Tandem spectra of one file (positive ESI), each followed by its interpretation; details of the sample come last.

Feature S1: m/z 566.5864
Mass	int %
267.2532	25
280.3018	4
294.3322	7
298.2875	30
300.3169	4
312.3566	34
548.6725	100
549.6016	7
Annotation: Composition C37H76NO2+; not identified further. This scan alone may not settle the call. Much of the strong signal is not assigned to this ion. RT 3787 s.

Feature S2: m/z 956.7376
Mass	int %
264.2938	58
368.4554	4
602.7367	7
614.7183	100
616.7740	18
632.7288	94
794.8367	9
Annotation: Composition C54H102NO12+; not identified further. This scan alone may not settle the call. RT 3771 s.

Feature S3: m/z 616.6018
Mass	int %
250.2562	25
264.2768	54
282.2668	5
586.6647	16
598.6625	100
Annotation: Composition C41H78NO2+; not identified further. This scan alone may not settle the call. Much of the strong signal is not assigned to this ion. RT 3789 s.

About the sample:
Organism: Homo sapiens
Mass spectrometer: LTQ Orbitrap Velos
Preparation in this study: MPLEx chloroform/methanol extraction of cells; lipid (organic) phase dried and analysed by LC-MS/MS on an LTQ Orbitrap Velos, HSS T3 column, positive mode.
Treatment: icMERS-CoV infection
Material: primary lung fibroblasts
Time: 0 h
Method: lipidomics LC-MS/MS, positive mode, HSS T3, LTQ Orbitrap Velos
Data set: Primary human fibroblasts lipidome response to an icMERS coronavirus
Keywords: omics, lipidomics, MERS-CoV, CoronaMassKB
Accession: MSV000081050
